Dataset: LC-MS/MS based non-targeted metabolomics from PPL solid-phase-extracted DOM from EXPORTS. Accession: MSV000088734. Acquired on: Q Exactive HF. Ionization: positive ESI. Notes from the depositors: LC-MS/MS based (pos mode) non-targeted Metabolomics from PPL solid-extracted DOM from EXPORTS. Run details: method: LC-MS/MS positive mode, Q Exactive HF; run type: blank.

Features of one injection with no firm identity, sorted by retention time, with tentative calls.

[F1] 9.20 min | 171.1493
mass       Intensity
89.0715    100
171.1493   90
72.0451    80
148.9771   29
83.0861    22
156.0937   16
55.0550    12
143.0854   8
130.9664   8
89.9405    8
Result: [M+H]+ of C9H18N2O; best candidate, uncertain: 3-Cyclohexyl-1,1-dimethylurea, CN(C)C(=O)NC1CCCCC1.
Assigned peaks: 55.0550 = C4H7+ | 72.0451 = C3H6NO+ | 83.0861 = C6H11+ | 89.0715 = C3H9N2O+ | 171.1493 = precursor
Possible structures for C9H18N2O [M+H]+ (probability): 3-Cyclohexyl-1,1-dimethylurea, CN(C)C(=O)NC1CCCCC1 0.55 | none of these 0.45

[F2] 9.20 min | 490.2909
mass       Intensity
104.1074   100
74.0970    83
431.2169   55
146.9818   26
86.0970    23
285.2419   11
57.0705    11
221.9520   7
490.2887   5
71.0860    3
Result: A weak lead: LPC 14:0, C22H46NO7P, [M+Na]+.
Assigned peaks: 57.0705 = C4H9+ | 74.0970 = C4H12N+ | 86.0970 = C5H12N+ | 104.1074 = C5H14NO+ | 146.9818 = C2H5NaO4P+ | 490.2887 = precursor

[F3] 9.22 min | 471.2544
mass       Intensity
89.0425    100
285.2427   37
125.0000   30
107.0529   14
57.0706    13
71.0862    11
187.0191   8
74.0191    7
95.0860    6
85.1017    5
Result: Ion formula probably C21H44O7PS+.
Assigned peaks: 57.0706 = C4H9+ | 71.0862 = C5H11+ | 85.1017 = C6H13+ | 89.0425 = C4H9S+ | 95.0860 = C7H11+ | 107.0529 = C4H11OS+ | 125.0000 = C2H6O4P+ | 285.2427 = C17H33O3+

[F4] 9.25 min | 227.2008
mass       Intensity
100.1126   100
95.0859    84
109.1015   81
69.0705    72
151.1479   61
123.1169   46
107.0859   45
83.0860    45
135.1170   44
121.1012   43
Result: Ion C14H27O2+, likely [M+H]+ of C14H26O2; structure open.
Assigned peaks: 69.0705 = C5H9+ | 83.0860 = C6H11+ | 95.0859 = C7H11+ | 107.0859 = C8H11+ | 109.1015 = C8H13+ | 121.1012 = C9H13+ | 123.1169 = C9H15+ | 151.1479 = C11H19+

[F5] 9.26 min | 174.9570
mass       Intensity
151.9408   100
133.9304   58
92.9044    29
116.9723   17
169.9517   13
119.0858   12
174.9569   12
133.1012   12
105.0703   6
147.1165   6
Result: Reads as inorganic or metal-containing ion.

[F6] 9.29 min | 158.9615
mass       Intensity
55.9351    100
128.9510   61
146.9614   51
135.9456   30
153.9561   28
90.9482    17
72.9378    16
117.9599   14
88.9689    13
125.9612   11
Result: Reads as inorganic or metal-containing ion.

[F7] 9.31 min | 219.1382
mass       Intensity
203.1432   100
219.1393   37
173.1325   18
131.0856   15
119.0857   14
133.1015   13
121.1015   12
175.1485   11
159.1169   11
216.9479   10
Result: The ion is C14H19O2+.

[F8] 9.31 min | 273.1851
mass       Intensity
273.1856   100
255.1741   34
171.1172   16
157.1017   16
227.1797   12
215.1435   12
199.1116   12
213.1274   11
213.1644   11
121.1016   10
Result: The ion is C18H25O2+.
Assigned peaks: 121.1016 = C9H13+ | 157.1017 = C12H13+ | 171.1172 = C13H15+ | 199.1116 = C14H15O+ | 213.1274 = C15H17O+ | 213.1644 = C16H21+ | 215.1435 = C15H19O+ | 227.1797 = C17H23+ | 273.1856 = precursor

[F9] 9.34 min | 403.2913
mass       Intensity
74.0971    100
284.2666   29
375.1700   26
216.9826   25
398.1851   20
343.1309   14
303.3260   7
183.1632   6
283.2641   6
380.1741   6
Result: Fragments with one fitting formula: 74.0971 C4H12N+. No confident formula. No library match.

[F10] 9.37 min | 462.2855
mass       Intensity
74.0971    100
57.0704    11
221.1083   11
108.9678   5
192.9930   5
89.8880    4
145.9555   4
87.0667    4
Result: Ion formula probably C26H40NO6+.
Assigned peaks: 57.0704 = C4H9+

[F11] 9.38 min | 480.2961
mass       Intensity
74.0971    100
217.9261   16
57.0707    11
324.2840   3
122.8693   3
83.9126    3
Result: Ion formula probably C26H42NO7+. This ion alone may not settle the call.
Assigned peaks: 57.0707 = C4H9+ | 74.0971 = C4H12N+

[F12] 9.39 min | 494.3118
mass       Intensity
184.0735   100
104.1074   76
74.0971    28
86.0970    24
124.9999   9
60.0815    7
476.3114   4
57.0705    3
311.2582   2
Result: Ranked ion formulas (unconfirmed): C27H44NO7+ (score 0.73, explains 79%). If C27H44NO7+: assigned ions: 104.1074 C5H14NO+, 86.0970 C5H12N+, 74.0971 C4H12N+, 60.0815 C3H10N+. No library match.

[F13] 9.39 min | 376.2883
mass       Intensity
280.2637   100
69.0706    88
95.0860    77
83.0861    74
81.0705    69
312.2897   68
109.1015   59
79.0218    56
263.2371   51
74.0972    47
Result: Ranked ion formulas (unconfirmed): C20H42NO3S+ (score 0.58, explains 81%). Top candidate: [M+H]+ of C20H41NO3S. If C20H42NO3S+: peaks explained: 280.2637 C18H34NO+, 263.2371 C18H31O+, 109.1015 C8H13+, 95.0860 C7H11+, 83.0861 C6H11+, 81.0705 C6H9+, 79.0218 C2H7OS+, 74.0972 C4H12N+, 69.0706 C5H9+. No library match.

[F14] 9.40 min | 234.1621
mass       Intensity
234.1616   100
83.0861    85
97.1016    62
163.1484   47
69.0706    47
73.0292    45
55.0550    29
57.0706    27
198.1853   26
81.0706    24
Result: Ion formula probably C12H25ClNO+.
Assigned peaks: 55.0550 = C4H7+ | 57.0706 = C4H9+ | 69.0706 = C5H9+ | 81.0706 = C6H9+ | 83.0861 = C6H11+ | 97.1016 = C7H13+ | 198.1853 = C12H24NO+ | 234.1616 = precursor
Possible structures for C12H24ClNO [M+H]+ (probability): 12-chlorododecanamide, NC(=O)CCCCCCCCCCCCl 0.37 | none of these 0.63

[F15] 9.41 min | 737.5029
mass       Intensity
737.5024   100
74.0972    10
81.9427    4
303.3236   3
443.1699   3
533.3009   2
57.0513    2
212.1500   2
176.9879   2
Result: Ion formula probably C36H74NaO13+. This ion alone may not settle the call.

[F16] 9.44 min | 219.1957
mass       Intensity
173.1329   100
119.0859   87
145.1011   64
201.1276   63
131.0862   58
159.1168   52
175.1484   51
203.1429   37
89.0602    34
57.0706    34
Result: Ion C12H27O3+, likely [M+H]+ of C12H26O3; structure open.

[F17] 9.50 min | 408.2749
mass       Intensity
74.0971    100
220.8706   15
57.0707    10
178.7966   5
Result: Ion formula probably C23H38NO5+.
Assigned peaks: 57.0707 = C4H9+ | 74.0971 = C4H12N+
Possible structures for C23H34O5 [M+NH4]+ (probability): Mevastatin, CCC(C)C(=O)OC1CCC=C2C=CC(C)C(CCC3CC(O)CC(=O)O3)C21 0.30 | none of these 0.70

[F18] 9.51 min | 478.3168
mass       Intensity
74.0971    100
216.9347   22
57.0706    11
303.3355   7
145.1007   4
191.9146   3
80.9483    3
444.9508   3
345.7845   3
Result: Fragments with one fitting formula: 74.0971 C4H12N+. Ranked ion formulas (unconfirmed): C27H44NO6+ (score 0.11, explains 34%). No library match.

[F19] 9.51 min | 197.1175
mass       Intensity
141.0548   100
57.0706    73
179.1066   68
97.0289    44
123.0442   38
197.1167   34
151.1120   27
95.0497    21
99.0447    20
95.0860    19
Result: Ion C11H17O3+, likely [M+H]+ of C11H16O3; structure open.
Assigned peaks: 57.0706 = C4H9+ | 95.0497 = C6H7O+ | 95.0860 = C7H11+ | 97.0289 = C5H5O2+ | 99.0447 = C5H7O2+ | 123.0442 = C7H7O2+ | 141.0548 = C7H9O3+ | 151.1120 = C10H15O+ | 179.1066 = C11H15O2+ | 197.1167 = precursor

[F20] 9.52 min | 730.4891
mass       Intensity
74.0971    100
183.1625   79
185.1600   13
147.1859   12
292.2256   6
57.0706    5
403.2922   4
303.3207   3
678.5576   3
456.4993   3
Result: Fragments with one fitting formula: 74.0971 C4H12N+. Ranked ion formulas (unconfirmed): C42H68NO9+ (score 0.42, explains 52%). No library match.

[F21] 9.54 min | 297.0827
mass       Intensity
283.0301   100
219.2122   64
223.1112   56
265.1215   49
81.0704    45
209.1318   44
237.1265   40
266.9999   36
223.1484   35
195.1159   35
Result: Fragments with one fitting formula: 81.0704 C6H9+. No confident formula. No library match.

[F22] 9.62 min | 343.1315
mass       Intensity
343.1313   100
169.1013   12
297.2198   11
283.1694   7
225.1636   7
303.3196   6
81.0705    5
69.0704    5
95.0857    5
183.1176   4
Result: Fragments with one fitting formula: 169.1013 C13H13+, 95.0857 C7H11+, 81.0705 C6H9+, 69.0704 C5H9+. No confident formula. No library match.

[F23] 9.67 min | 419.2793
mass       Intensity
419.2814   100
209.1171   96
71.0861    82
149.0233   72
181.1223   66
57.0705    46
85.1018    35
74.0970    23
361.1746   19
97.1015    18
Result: [M+H]+ of C25H38O5; probably smenopyrone, CCc1oc(C(C)C(O)C(C)C2=C(C)C(=O)C(C)C(C(C)CC)O2)c(C)c(=O)c1C or a near isomer.
Assigned peaks: 57.0705 = C4H9+ | 71.0861 = C5H11+ | 85.1018 = C6H13+ | 97.1015 = C7H13+ | 149.0233 = C8H5O3+ | 181.1223 = C11H17O2+ | 209.1171 = C12H17O3+ | 419.2814 = precursor
Possible structures for C25H38O5 [M+H]+ (probability): smenopyrone, CCc1oc(C(C)C(O)C(C)C2=C(C)C(=O)C(C)C(C(C)CC)O2)c(C)c(=O)c1C 0.46 | none of these 0.54

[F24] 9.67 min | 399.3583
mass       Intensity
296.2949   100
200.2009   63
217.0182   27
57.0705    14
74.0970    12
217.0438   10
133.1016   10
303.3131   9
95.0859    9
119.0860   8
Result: [M+H]+ of C23H46N2O3; a weak lead is pendecamaine, CCCCCCCCCCCCCCCC(=O)NCCC[N+](C)(C)CC(=O)[O-] or something close to it. Likely class: Carboxylic acids and derivatives.
Assigned peaks: 57.0705 = C4H9+ | 74.0970 = C4H12N+ | 95.0859 = C7H11+ | 119.0860 = C9H11+ | 133.1016 = C10H13+ | 200.2009 = C12H26NO+ | 296.2949 = C19H38NO+
Possible structures for C23H46N2O3 [M+H]+ (probability): pendecamaine, CCCCCCCCCCCCCCCC(=O)NCCC[N+](C)(C)CC(=O)[O-] 0.66 | none of these 0.34

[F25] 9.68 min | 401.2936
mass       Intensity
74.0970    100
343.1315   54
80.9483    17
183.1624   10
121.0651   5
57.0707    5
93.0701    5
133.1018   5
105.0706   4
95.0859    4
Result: Fragments with one fitting formula: 121.0651 C8H9O+, 74.0970 C4H12N+. No confident formula. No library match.

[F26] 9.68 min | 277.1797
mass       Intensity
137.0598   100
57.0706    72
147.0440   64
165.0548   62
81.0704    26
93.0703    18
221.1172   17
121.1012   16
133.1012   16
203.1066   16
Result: Ion C17H25O3+, likely [M+H]+ of C17H24O3; structure open.
Assigned peaks: 57.0706 = C4H9+ | 81.0704 = C6H9+ | 93.0703 = C7H9+ | 121.1012 = C9H13+ | 133.1012 = C10H13+ | 137.0598 = C8H9O2+ | 147.0440 = C9H7O2+ | 165.0548 = C9H9O3+ | 203.1066 = C13H15O2+ | 221.1172 = C13H17O3+

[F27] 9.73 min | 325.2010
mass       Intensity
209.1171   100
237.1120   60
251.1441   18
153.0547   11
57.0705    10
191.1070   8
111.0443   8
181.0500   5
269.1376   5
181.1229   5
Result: Ion C18H29O5+, likely [M+H]+ of C18H28O5; structure open.
Assigned peaks: 57.0705 = C4H9+ | 111.0443 = C6H7O2+ | 153.0547 = C8H9O3+ | 181.0500 = C9H9O4+ | 181.1229 = C11H17O2+ | 191.1070 = C12H15O2+ | 209.1171 = C12H17O3+ | 237.1120 = C13H17O4+

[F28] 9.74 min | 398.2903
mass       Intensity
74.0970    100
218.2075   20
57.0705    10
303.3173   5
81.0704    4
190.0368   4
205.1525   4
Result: Ion formula probably C22H40NO5+.
Assigned peaks: 57.0705 = C4H9+ | 74.0970 = C4H12N+ | 81.0704 = C6H9+

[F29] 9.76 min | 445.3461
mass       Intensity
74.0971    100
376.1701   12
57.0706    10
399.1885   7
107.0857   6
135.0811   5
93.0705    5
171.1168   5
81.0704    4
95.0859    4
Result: Fragments with one fitting formula: 135.0811 C9H11O+, 107.0857 C8H11+, 93.0705 C7H9+, 74.0971 C4H12N+. No confident formula. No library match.

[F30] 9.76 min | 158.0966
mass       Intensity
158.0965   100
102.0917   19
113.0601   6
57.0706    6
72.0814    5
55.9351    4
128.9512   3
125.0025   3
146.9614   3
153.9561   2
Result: No confident formula. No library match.

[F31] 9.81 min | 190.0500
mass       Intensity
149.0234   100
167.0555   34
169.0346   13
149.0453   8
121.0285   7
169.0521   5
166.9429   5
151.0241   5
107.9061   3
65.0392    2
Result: Ion formula probably C10H8NO3+.
Assigned peaks: 121.0285 = C7H5O2+ | 149.0234 = C8H5O3+

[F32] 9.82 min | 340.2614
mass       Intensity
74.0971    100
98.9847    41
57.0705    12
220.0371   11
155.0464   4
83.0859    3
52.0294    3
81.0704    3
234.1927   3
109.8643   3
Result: Fragments with one fitting formula: 74.0971 C4H12N+, 57.0705 C4H9+. No confident formula. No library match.

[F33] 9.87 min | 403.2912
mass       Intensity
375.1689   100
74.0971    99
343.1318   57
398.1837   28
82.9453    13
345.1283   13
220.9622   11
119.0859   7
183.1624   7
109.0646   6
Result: Fragments with one fitting formula: 119.0859 C9H11+, 74.0971 C4H12N+. No confident formula. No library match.

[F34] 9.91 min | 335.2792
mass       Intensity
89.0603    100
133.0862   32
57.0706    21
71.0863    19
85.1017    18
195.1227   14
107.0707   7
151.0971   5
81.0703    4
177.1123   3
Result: [M+H]+ of C18H38O5; a weak lead is 2-[2-[2-(2-decoxyethoxy)ethoxy]ethoxy]ethanol, CCCCCCCCCCOCCOCCOCCOCCO or something close to it. Likely class: Organooxygen compounds.
Assigned peaks: 57.0706 = C4H9+ | 71.0863 = C5H11+ | 81.0703 = C6H9+ | 85.1017 = C6H13+ | 107.0707 = C4H11O3+ | 151.0971 = C6H15O4+ | 195.1227 = C8H19O5+
Possible structures for C18H38O5 [M+H]+ (probability): 2-[2-[2-(2-decoxyethoxy)ethoxy]ethoxy]ethanol, CCCCCCCCCCOCCOCCOCCOCCO 0.69 | none of these 0.31
